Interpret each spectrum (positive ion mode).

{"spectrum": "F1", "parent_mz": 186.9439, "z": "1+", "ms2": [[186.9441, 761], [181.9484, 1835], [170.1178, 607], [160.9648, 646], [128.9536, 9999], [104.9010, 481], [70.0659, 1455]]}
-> Reads as inorganic or metal-containing ion. RT = 8.7 min Collision energy 35.

{"spectrum": "F2", "parent_mz": 338.3413, "z": "1+", "ms2": [[338.3414, 9999, "precursor"], [321.3149, 3059], [303.3045, 1704, "C22H39+ loss of H2O + NH3"], [220.0262, 410], [163.1478, 550, "C12H19+"], [149.1325, 918, "C11H17+"], [142.1226, 320, "C8H16NO+"], [139.1117, 411, "C9H15O+"], [137.1325, 306, "C10H17+"], [135.1169, 1339, "C10H15+"], [128.9535, 391], [128.1071, 630, "C7H14NO+"], [125.1325, 498, "C9H17+"], [125.0961, 379, "C8H13O+"], [123.1170, 655, "C9H15+"], [121.1013, 1065, "C9H13+"], [114.0916, 983, "C6H12NO+"], [111.1172, 1223, "C8H15+"], [111.0807, 691, "C7H11O+"], [109.1015, 1146, "C8H13+"], [107.0858, 703, "C8H11+"], [100.0761, 955, "C5H10NO+"], [97.1016, 2629, "C7H13+"], [97.0652, 747, "C6H9O+"], [95.0860, 1507, "C7H11+"], [93.0706, 609, "C7H9+"], [86.0606, 655, "C4H8NO+"], [85.1018, 865, "C6H13+"], [83.0861, 3049, "C6H11+"], [81.0705, 1847, "C6H9+"], [72.0814, 310, "C4H10N+"], [71.0862, 1498, "C5H11+"], [69.0706, 3547, "C5H9+"], [67.0550, 847, "C5H7+"], [57.0707, 1943, "C4H9+"], [55.0550, 874, "C4H7+"]]}
-> Likely the lipid FA 22:1 amide (C22H43NO, [M+H]+). RT = 8.6 min Collision energy 35.

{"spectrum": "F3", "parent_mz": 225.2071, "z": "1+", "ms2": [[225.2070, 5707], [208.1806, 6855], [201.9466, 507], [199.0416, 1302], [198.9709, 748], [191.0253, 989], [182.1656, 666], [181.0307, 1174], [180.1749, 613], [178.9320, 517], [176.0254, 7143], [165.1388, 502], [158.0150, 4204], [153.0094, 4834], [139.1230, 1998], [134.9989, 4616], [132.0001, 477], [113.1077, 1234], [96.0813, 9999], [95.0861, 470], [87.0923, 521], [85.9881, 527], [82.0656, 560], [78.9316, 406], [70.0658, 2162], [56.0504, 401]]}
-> C12H25N4+; most likely C12H24N4 as [M+H]+. No structure assigned. RT = 8.7 min Collision energy 35.

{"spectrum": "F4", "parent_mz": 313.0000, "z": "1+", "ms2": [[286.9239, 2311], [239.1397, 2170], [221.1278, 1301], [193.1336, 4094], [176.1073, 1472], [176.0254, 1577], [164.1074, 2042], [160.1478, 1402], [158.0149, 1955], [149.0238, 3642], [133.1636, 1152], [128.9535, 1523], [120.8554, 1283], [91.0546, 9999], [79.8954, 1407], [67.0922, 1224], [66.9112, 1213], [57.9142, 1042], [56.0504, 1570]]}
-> Fragments with one fitting formula: 91.0546 C7H7+. Formula: undetermined. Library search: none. RT = 8.5 min Collision energy 35.

{"spectrum": "F5", "parent_mz": 171.1490, "z": "1+", "ms2": [[171.1490, 1025, "precursor"], [125.1074, 9999, "C7H13N2+ loss of C2H6O"], [89.0715, 627, "C3H9N2O+ loss of C6H10"], [72.0451, 436, "C3H6NO+ loss of C6H13N"]]}
-> C9H19N2O+; most likely C9H18N2O as [M+H]+. No structure assigned. The spectrum may be mixed. RT = 8.5 min Collision energy 35.

{"spectrum": "F6", "parent_mz": 104.0709, "z": "1+", "ms2": [[104.0710, 8080, "precursor"], [86.0606, 9999, "C4H8NO+ loss of H2O"], [69.9529, 414], [62.9297, 680], [62.0331, 447], [58.0659, 2346, "C3H8N+ loss of CH2O2"], [57.0343, 3200, "C3H5O+ loss of CH5NO"]]}
-> [M+H]+ of C4H9NO2, probably 3-aminoisobutanoic acid, CC(CN)C(=O)O. RT = 8.5 min Collision energy 35.
Possible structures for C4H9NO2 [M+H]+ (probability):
3-aminoisobutanoic acid, CC(CN)C(=O)O: 80%
not listed: 20%

{"spectrum": "F7", "parent_mz": 236.1490, "z": "1+", "ms2": [[236.1491, 9999, "precursor"], [219.0753, 74], [144.1019, 82, "C7H14NO2+ from *CCC(C(=O)[O-])[N+](C)(C)C"], [131.0705, 115, "C6H11O3+"], [105.0550, 90, "C4H9O3+ from *COCC(O)CO"], [103.0393, 62, "C4H7O3+"], [87.0446, 361, "C4H7O2+"], [85.0290, 122, "C4H5O2+"], [75.0448, 292, "C3H7O2+"], [73.0290, 68, "C3H5O2+"], [60.0816, 380, "C3H10N+ protonated trimethylamine"], [59.0737, 349], [58.0659, 637, "C3H8N+"], [57.0343, 294, "C3H5O+"]]}
-> [M+H]+ of C10H21NO5, probably C[N+](C)(C)C(CCOCC(O)CO)C(=O)[O-]. RT = 8.7 min Collision energy 35.
Possible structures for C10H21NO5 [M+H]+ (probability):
C[N+](C)(C)C(CCOCC(O)CO)C(=O)[O-]: 76%
not listed: 24%

{"spectrum": "F8", "parent_mz": 104.0709, "z": "1+", "ms2": [[104.0710, 8422, "precursor"], [86.0605, 5898, "C4H8NO+ loss of H2O"], [62.9297, 577], [58.0659, 9999, "C3H8N+ loss of CH2O2"], [57.0342, 1869, "C3H5O+ loss of CH5NO"]]}
-> Tentatively 3-aminoisobutanoic acid, CC(CN)C(=O)O or a related isomer (C4H9NO2, [M+H]+). RT = 8.7 min Collision energy 35.
Possible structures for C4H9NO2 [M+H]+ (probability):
3-aminoisobutanoic acid, CC(CN)C(=O)O: 18%
not listed: 82%

{"spectrum": "F9", "parent_mz": 347.1445, "z": "1+", "ms2": [[347.1446, 9999, "precursor"], [332.1209, 127], [330.2797, 141], [317.1340, 221], [314.1108, 432, "C13H18N2O7+•"], [296.1003, 62], [288.1313, 1114], [279.0971, 189], [270.1212, 155, "C12H18N2O5+•"], [269.1130, 781, "C12H17N2O5+ loss of C2H6O3"], [268.1060, 102], [258.1206, 62], [257.1136, 335, "C11H17N2O5+ loss of C3H6O3"], [255.0975, 461, "C11H15N2O5+ loss of C3H8O3"], [253.9307, 106], [245.0892, 141, "C10H15NO6+•"], [244.1052, 458, "C10H16N2O5+•"], [239.1019, 69], [236.9524, 75], [230.9489, 103], [229.1181, 422, "C10H17N2O4+"], [228.1105, 226, "C10H16N2O4+•"], [215.1537, 462], [214.0701, 68], [213.0870, 141, "C9H13N2O4+"], [212.9385, 76], [212.0789, 71], [210.0996, 91], [209.0923, 114, "C10H13N2O3+"], [199.1084, 71, "C9H15N2O3+"], [197.0920, 115, "C9H13N2O3+"], [185.0921, 130, "C8H13N2O3+"], [184.0844, 267, "C8H12N2O3+•"], [168.0656, 73, "C8H10NO3+"], [152.0702, 63, "C8H10NO2+"], [114.0557, 71, "C5H8NO2+"]]}
-> C14H23N2O8+; most likely C14H22N2O8 as [M+H]+. No structure assigned. RT = 8.7 min Collision energy 35.
Possible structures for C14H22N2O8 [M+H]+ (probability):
Porphyra-334, COC1=C(NC(C(=O)O)C(C)O)CC(O)(CO)CC1=NCC(=O)O: 12%
not listed: 88%

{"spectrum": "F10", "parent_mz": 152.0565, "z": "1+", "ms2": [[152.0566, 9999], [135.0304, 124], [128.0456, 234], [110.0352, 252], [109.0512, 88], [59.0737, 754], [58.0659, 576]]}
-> Losses from the precursor: NH3 to 135.0304, HNCO to 109.0512. Fragments with one fitting formula: 135.0304 C5H3N4O+, 110.0352 C4H4N3O+, 109.0512 C4H5N4+. Formula: undetermined. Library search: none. RT = 8.6 min Collision energy 35.

{"spectrum": "F11", "parent_mz": 194.0845, "z": "1+", "ms2": [[194.0845, 9999, "precursor"], [147.0805, 498], [141.0215, 377], [135.0441, 2197], [123.0112, 2182, "C3H7O3S+ loss of C4H9N"], [72.0815, 6303, "C4H10N+"], [71.0736, 618], [58.0659, 547, "C3H8N+"]]}
-> Ion formula probably C7H16NO3S+. RT = 8.7 min Collision energy 35.

{"spectrum": "F12", "parent_mz": 100.0760, "z": "1+", "ms2": [[100.0761, 9999, "precursor"], [83.0861, 235], [83.0499, 89, "C5H7O+ loss of NH3"], [83.0247, 91], [82.0657, 224, "C5H8N+ loss of H2O"], [72.0816, 129, "C4H10N+ loss of CO"], [72.0451, 980, "C3H6NO+ loss of C2H4"], [69.0341, 257, "C4H5O+ loss of CH5N"], [58.9616, 79], [58.0658, 85, "C3H8N+ loss of C2H2O"], [58.0295, 212, "C2H4NO+ loss of C3H6"], [57.0707, 100, "C4H9+ loss of HNCO"], [55.8919, 63], [55.0550, 156, "C4H7+ loss of CH3NO"]]}
-> C5H10NO+; most likely C5H9NO as [M+H]+. No structure assigned. The spectrum may be mixed. RT = 8.5 min Collision energy 35.
Possible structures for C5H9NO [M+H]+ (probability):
Butyl isocyanate, CCCCN=C=O: 17%
4-ethylazetidin-2-one, CCC1CC(=O)N1: 7%
not listed: 76%

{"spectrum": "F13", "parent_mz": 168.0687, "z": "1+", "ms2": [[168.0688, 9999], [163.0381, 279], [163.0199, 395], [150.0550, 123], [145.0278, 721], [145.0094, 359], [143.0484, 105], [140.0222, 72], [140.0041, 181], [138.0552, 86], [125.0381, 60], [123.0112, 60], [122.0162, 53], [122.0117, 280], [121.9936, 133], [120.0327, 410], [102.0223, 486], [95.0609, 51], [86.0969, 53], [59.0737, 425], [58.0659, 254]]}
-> Ion formula probably C5H14NO3S+. A better scan would help confirm this. RT = 8.8 min Collision energy 35.

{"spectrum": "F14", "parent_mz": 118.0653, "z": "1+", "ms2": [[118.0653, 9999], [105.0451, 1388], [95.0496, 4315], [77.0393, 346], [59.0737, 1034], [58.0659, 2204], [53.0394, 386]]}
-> Ion formula probably C8H8N+. RT = 8.7 min Collision energy 35.

{"spectrum": "F15", "parent_mz": 239.1387, "z": "1+", "ms2": [[239.1389, 9999, "precursor"], [234.0160, 1366], [221.1284, 2438, "C12H17N2O2+ loss of H2O"], [216.0053, 1648], [215.9722, 2259], [212.1282, 1304, "C11H18NO3+ loss of HCN"], [210.9999, 3283], [194.1176, 692, "C11H16NO2+ loss of CH3NO"], [193.1336, 7782, "C11H17N2O+ loss of CH2O2"], [192.9895, 2912], [176.1069, 1139, "C11H14NO+ loss of CH5NO2"], [166.1228, 748, "C10H16NO+ loss of C2H3NO2"], [165.1387, 1509, "C10H17N2+ loss of C2H2O3"], [164.1071, 888, "C10H14NO+ loss of C2H5NO2"], [148.1120, 1127, "C10H14N+ loss of C2H5NO3"], [110.0603, 438, "C6H8NO+"], [84.0813, 398, "C5H10N+"], [56.0503, 1741, "C3H6N+"]]}
-> Ion formula probably C12H19N2O3+. RT = 8.6 min Collision energy 35.

{"spectrum": "F16", "parent_mz": 97.0764, "z": "1+", "ms2": [[97.0765, 9999, "precursor"], [79.0547, 51], [70.0658, 143, "C4H8N+ loss of HCN"], [69.0455, 54, "C3H5N2+ loss of C2H4"], [56.9655, 209], [56.0503, 392, "C3H6N+ loss of C2H3N"]]}
-> Ion formula probably C5H9N2+. RT = 8.5 min Collision energy 35.

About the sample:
Instrument: Q Exactive
Preparation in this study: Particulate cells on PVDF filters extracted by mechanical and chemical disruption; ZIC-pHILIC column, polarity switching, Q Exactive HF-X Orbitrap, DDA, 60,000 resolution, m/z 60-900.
This injection: method: HILIC positive mode DDA; treatment: unamended control (no labelled homarine); latitude and longitude as deposited: 48.15 N, 123.01 W; time: 0 hours; setting: Puget Sound seawater, 8 m depth, summer; material: marine particulate matter on filter
Title: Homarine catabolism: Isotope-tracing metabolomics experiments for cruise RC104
